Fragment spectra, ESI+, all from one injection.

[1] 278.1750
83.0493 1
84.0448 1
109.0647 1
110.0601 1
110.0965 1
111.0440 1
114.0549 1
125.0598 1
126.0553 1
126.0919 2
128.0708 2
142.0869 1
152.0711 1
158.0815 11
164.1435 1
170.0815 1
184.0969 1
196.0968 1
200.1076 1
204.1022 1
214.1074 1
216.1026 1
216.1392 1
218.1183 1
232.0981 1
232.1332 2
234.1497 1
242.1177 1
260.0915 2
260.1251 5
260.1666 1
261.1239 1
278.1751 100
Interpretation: Fragments with one fitting formula: 170.0815 C8H12NO3+, 164.1435 C11H18N+, 158.0815 C7H12NO3+, 152.0711 C8H10NO2+, 142.0869 C7H12NO2+, 128.0708 C6H10NO2+, 126.0919 C7H12NO+, 126.0553 C6H8NO2+, 125.0598 C7H9O2+, 111.0440 C6H7O2+, 110.0601 C6H8NO+, 84.0448 C4H6NO+, 83.0493 C5H7O+. tR 137 s.

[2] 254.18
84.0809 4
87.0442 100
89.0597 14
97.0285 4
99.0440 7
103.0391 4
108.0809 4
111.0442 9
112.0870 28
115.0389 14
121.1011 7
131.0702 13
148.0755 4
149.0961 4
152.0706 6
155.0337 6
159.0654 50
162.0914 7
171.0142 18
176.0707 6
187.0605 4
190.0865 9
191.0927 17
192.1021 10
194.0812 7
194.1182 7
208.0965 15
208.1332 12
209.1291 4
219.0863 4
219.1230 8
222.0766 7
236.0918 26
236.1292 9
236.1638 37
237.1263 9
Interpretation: No annotation. tR 137 s.

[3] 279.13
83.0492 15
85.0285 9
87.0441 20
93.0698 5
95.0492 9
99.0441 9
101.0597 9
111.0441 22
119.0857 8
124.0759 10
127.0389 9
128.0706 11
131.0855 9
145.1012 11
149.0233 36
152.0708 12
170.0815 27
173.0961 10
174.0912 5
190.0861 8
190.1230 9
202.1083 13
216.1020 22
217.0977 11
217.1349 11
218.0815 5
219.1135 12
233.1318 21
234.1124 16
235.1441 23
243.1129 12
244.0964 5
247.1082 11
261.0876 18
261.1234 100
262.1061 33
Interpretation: Fragments with one fitting formula: 170.0815 C8H12NO3+, 152.0708 C8H10NO2+, 128.0706 C6H10NO2+, 127.0389 C6H7O3+, 124.0759 C7H10NO+, 119.0857 C9H11+, 111.0441 C6H7O2+, 101.0597 C5H9O2+, 99.0441 C5H7O2+, 95.0492 C6H7O+, 93.0698 C7H9+, 87.0441 C4H7O2+, 85.0285 C4H5O2+, 83.0492 C5H7O+. tR 138 s.

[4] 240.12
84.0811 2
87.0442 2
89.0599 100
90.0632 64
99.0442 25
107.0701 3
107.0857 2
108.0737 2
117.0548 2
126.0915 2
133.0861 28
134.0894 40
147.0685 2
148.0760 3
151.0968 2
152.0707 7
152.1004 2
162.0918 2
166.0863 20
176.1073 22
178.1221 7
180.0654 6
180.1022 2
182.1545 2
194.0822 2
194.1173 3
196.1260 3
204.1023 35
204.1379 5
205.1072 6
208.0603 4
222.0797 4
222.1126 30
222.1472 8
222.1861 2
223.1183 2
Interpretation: Fragments with one fitting formula: 133.0861 C6H13O3+, 99.0442 C5H7O2+, 89.0599 C4H9O2+. Possible markers: 133.0861 (polyethylene glycol unit), 89.0599 (polyethylene glycol unit). tR 140 s.

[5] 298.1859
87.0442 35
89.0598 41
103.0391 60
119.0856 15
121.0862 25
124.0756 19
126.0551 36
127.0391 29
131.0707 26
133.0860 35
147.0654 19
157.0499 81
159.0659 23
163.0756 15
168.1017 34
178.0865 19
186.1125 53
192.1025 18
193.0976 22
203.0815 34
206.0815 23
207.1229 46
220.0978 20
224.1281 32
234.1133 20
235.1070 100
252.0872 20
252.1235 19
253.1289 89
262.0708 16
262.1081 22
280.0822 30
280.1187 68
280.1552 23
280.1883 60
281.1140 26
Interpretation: Fragments with one fitting formula: 133.0860 C6H13O3+, 121.0862 C5H13O3+, 89.0598 C4H9O2+, 87.0442 C4H7O2+. Possible markers: 133.0860 (polyethylene glycol unit), 89.0598 (polyethylene glycol unit). tR 142 s.

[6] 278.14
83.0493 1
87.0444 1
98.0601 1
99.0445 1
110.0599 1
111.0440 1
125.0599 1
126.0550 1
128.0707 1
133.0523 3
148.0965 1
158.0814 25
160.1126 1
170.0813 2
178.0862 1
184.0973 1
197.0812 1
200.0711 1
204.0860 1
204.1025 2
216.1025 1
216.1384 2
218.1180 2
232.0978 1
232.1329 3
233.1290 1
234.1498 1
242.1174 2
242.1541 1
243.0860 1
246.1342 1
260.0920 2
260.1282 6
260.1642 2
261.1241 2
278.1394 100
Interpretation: Fragments with one fitting formula: 170.0813 C8H12NO3+, 158.0814 C7H12NO3+, 126.0550 C6H8NO2+. tR 142 s.

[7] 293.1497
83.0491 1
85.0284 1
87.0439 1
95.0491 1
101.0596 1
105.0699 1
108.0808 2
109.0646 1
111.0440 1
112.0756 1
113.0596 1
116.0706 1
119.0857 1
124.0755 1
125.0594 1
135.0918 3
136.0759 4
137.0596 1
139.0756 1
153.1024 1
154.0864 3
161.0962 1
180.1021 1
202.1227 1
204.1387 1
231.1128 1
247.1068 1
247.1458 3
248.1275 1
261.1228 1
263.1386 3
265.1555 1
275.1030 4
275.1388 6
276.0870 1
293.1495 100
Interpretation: Fragments with one fitting formula: 154.0864 C8H12NO2+, 153.1024 C8H13N2O+, 139.0756 C8H11O2+, 136.0759 C8H10NO+, 135.0918 C8H11N2+, 125.0594 C7H9O2+, 124.0755 C7H10NO+, 119.0857 C9H11+, 116.0706 C5H10NO2+, 113.0596 C6H9O2+, 112.0756 C6H10NO+, 111.0440 C6H7O2+, 109.0646 C7H9O+, 108.0808 C7H10N+, 105.0699 C8H9+, 101.0596 C5H9O2+, 95.0491 C6H7O+, 87.0439 C4H7O2+, 85.0284 C4H5O2+, 83.0491 C5H7O+. Possible markers: 136.0759 (tyrosine immonium). tR 142 s.

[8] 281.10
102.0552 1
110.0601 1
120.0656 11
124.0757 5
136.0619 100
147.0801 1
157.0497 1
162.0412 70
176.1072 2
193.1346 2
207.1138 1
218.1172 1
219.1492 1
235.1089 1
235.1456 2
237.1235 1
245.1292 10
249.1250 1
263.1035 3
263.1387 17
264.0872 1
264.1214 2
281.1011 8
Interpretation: Fragments with one fitting formula: 162.0412 C6H4N5O+, 136.0619 C5H6N5+, 120.0656 C4H10NO3+. Possible markers: 136.0619 (protonated adenine). tR 143 s.

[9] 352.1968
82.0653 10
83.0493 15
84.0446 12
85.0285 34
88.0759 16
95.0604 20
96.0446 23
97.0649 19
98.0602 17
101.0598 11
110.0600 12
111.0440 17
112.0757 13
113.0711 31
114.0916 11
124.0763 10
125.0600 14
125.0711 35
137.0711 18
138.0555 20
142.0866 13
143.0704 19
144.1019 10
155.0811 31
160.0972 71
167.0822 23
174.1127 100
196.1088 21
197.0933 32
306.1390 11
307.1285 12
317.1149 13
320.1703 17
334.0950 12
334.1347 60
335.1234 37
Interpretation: Fragments with one fitting formula: 174.1127 C8H16NO3+, 160.0972 C7H14NO3+, 144.1019 C7H14NO2+, 143.0704 C7H11O3+, 142.0866 C7H12NO2+, 138.0555 C7H8NO2+, 137.0711 C7H9N2O+, 125.0711 C6H9N2O+, 125.0600 C7H9O2+, 124.0763 C7H10NO+, 114.0916 C6H12NO+, 113.0711 C5H9N2O+, 112.0757 C6H10NO+, 111.0440 C6H7O2+, 110.0600 C6H8NO+, 101.0598 C5H9O2+, 98.0602 C5H8NO+, 97.0649 C6H9O+, 96.0446 C5H6NO+, 95.0604 C5H7N2+, 88.0759 C4H10NO+, 85.0285 C4H5O2+, 84.0446 C4H6NO+, 83.0493 C5H7O+, 82.0653 C5H8N+. tR 143 s.

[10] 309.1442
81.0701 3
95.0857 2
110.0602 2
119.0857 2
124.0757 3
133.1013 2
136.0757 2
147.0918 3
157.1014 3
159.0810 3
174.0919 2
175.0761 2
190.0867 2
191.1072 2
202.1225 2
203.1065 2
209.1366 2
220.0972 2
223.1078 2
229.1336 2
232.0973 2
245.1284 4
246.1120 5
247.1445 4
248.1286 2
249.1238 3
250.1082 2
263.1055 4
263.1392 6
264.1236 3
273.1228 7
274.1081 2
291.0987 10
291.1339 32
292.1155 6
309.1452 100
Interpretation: Fragments with one fitting formula: 157.1014 C12H13+, 147.0918 C9H11N2+, 136.0757 C8H10NO+, 133.1013 C10H13+, 124.0757 C7H10NO+, 119.0857 C9H11+, 110.0602 C6H8NO+, 95.0857 C7H11+, 81.0701 C6H9+. tR 144 s.

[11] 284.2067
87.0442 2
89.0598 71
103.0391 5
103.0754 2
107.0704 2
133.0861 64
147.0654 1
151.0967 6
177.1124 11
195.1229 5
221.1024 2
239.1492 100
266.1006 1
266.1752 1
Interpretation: Fragments with one fitting formula: 151.0967 C6H15O4+. tR 145 s.

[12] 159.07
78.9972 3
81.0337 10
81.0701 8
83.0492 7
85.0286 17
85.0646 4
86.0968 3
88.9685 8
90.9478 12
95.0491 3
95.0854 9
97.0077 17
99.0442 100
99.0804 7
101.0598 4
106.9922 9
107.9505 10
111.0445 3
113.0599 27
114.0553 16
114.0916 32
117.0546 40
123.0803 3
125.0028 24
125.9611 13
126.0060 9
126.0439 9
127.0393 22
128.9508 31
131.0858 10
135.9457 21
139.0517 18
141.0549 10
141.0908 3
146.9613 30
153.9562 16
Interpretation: Reads as inorganic or metal-containing ion. A better scan would help confirm this. (p = 0.78). tR 146 s.

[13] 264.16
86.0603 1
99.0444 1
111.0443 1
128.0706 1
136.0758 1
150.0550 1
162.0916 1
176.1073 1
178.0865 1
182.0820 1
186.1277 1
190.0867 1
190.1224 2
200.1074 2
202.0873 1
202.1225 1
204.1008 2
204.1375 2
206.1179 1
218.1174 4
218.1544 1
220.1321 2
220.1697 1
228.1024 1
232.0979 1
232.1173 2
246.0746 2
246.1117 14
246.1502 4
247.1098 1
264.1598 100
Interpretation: Fragments with one fitting formula: 136.0758 C8H10NO+, 128.0706 C6H10NO2+, 99.0444 C5H7O2+, 86.0603 C4H8NO+. tR 146 s.

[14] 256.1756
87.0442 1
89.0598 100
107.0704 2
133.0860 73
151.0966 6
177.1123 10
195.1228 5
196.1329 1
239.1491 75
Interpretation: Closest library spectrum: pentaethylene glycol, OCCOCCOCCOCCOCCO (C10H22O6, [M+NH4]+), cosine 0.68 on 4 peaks; too weak to name it. Fragments with one fitting formula: 151.0966 C6H15O4+. tR 147 s.

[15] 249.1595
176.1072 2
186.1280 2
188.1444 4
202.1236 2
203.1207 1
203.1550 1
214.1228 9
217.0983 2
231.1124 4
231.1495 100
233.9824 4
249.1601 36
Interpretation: No confident match or formula. tR 148 s.

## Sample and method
Source given for the study: environmental samples
MS platform: Q Exactive
Preparation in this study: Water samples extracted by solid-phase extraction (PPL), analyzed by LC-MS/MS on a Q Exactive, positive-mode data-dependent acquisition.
Study design: Untargeted LC-MS/MS of solid-phase extracted dissolved organic matter from coral reef waters around Moorea. Samples include reef and mesocosm incubation waters with corals and algae, plus process blanks.
Setting: coral reef, Moorea
Extract: solid-phase extraction (PPL)
Material: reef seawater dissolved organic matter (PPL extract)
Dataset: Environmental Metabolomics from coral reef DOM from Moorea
